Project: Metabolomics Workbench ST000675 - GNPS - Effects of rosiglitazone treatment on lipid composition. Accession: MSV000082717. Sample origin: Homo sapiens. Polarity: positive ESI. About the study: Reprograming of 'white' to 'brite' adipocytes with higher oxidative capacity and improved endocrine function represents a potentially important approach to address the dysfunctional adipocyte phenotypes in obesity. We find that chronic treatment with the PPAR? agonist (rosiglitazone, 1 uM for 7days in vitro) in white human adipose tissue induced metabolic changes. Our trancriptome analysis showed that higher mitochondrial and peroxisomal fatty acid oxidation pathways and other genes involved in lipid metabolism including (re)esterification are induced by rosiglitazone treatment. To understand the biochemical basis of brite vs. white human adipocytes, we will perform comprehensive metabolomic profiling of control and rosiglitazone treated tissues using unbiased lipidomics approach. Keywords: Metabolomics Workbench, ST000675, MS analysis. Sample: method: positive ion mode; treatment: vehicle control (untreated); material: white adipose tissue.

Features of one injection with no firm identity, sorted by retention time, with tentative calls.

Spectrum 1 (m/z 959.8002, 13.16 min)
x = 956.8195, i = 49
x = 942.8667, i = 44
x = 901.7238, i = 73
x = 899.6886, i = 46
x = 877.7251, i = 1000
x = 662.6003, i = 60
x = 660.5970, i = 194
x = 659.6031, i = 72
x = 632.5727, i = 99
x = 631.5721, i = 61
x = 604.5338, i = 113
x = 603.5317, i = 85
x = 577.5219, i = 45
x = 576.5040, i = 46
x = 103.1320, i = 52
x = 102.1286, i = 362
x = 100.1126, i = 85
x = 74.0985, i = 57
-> Small ions: 102.1286 C6H16N+, 100.1126 C6H14N+.

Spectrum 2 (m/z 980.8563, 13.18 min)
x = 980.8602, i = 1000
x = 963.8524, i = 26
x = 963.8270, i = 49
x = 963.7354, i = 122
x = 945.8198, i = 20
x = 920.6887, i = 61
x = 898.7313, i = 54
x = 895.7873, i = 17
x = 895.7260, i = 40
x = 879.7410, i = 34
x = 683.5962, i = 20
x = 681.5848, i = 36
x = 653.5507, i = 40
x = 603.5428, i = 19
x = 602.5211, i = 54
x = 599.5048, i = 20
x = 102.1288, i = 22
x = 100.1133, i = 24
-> Neutral losses: NH3 to 963.8270, H2O + NH3 to 945.8198. Small ions: 102.1288 C6H16N+.

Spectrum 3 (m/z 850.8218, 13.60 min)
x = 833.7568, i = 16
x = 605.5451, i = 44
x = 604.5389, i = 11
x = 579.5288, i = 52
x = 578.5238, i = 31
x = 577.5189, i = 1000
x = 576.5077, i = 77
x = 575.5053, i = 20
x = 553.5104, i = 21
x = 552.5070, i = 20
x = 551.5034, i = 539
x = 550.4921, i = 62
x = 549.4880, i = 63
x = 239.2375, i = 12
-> Ion formula probably C54H108NO5+.

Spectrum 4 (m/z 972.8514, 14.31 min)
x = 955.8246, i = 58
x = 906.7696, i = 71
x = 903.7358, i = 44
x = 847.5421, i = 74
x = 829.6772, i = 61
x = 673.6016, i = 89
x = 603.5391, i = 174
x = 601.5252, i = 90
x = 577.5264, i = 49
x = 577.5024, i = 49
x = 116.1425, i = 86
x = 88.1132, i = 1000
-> Small ions: 116.1425 C7H18N+, 88.1132 C5H14N+.

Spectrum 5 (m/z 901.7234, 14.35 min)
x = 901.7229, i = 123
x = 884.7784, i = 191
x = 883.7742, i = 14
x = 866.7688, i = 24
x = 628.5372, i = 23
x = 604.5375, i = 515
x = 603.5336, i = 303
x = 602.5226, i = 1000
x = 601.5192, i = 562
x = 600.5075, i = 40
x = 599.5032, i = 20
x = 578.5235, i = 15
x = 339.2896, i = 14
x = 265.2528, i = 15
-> Ion formula probably C57H98NaO6+. This spectrum alone may not be enough to confirm it.

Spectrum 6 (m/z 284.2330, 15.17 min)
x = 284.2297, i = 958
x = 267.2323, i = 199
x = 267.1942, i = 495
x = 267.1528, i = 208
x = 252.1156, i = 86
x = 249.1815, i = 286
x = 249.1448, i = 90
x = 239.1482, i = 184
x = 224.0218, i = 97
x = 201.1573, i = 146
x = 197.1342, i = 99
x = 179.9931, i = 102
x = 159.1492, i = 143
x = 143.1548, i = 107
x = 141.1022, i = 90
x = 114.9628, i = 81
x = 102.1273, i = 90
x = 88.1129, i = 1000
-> Small ions: 143.1548 C8H19N2+, 102.1273 C6H16N+, 88.1129 C5H14N+. Formula candidates: C15H30N3O2+, score 0.37.

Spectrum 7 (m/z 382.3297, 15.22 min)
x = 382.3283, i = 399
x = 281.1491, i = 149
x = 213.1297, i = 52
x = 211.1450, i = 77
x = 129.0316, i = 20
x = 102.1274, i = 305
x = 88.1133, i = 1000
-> Small ions: 102.1274 C6H16N+, 88.1133 C5H14N+. Formula candidates: C23H44NO3+, score 0.31.

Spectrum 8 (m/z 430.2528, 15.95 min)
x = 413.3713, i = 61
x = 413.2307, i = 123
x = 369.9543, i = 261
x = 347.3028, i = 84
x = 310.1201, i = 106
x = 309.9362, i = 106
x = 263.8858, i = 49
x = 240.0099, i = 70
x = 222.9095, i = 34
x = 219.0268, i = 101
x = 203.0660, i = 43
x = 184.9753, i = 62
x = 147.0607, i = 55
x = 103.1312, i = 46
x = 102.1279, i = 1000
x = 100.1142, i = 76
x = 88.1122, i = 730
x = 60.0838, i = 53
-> Small ions: 102.1279 C6H16N+, 88.1122 C5H14N+.

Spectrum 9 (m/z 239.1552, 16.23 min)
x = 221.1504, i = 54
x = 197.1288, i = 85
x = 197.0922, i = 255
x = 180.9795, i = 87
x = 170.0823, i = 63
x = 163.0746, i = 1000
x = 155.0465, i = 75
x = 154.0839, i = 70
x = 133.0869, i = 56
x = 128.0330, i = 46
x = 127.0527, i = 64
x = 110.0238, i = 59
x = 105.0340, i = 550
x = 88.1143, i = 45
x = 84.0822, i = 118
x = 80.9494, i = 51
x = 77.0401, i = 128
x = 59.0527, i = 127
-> Not annotated.

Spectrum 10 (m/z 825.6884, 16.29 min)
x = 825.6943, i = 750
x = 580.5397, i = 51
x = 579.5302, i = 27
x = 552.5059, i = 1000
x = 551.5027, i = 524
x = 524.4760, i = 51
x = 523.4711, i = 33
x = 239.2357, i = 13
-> Ion formula probably C53H93O6+.

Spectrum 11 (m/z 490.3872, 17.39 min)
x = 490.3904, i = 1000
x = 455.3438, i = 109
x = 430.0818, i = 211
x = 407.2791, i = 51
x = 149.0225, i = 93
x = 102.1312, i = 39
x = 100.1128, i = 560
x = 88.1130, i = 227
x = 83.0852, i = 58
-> Small ions: 100.1128 C6H14N+, 88.1130 C5H14N+, 83.0852 C6H11+.

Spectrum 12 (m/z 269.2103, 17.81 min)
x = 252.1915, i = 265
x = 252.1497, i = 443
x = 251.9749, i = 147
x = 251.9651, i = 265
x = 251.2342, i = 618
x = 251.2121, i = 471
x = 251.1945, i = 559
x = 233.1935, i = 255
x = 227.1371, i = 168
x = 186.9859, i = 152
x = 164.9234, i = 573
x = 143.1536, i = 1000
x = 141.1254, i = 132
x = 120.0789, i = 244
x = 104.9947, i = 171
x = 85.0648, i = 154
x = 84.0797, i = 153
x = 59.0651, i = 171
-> Unassigned.

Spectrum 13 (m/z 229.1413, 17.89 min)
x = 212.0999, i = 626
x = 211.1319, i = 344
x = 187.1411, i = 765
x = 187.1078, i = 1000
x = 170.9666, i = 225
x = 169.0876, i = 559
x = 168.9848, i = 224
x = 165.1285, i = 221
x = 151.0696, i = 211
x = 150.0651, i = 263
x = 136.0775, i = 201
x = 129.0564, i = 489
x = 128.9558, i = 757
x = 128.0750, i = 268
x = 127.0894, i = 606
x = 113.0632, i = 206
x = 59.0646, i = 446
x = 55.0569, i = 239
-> Neutral losses: H2O to 211.1319.

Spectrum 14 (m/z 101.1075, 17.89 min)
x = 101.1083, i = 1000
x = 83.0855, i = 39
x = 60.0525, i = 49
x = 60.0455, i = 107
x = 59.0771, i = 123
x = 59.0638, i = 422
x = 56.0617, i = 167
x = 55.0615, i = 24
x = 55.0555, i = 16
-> Ion formula probably C5H13N2+. May be an in-source fragment.

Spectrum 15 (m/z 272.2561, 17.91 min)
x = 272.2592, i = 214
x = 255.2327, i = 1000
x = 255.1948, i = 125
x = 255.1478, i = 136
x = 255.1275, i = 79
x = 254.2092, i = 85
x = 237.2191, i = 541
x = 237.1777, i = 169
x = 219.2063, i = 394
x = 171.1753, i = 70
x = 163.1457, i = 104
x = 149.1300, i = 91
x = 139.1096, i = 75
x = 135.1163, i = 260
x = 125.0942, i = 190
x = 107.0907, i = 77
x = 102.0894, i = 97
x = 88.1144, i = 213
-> Ion formula probably C16H34NO2+. This spectrum alone may not be enough to confirm it.

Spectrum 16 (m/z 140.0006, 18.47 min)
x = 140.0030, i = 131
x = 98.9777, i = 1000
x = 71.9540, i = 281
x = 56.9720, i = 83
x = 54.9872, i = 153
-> Likely inorganic or metal-containing ion.

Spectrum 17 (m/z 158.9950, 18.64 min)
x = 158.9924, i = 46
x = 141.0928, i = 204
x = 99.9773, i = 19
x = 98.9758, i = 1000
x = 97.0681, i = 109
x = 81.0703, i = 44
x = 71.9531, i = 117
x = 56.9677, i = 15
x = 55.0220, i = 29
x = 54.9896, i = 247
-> Likely inorganic or metal-containing ion.

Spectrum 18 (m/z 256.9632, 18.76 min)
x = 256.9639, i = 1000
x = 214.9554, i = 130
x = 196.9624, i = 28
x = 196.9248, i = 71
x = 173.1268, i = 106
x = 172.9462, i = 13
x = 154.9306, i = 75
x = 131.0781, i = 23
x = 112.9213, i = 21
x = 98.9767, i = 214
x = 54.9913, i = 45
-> Likely inorganic or metal-containing ion.

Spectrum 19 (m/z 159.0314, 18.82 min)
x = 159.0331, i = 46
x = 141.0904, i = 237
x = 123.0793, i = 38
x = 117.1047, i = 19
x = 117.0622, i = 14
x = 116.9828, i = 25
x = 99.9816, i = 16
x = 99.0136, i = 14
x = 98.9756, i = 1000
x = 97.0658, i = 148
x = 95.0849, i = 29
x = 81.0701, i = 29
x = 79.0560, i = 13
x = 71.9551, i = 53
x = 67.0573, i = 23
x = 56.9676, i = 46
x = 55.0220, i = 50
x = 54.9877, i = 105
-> Likely inorganic or metal-containing ion. This scan alone may not settle the call.
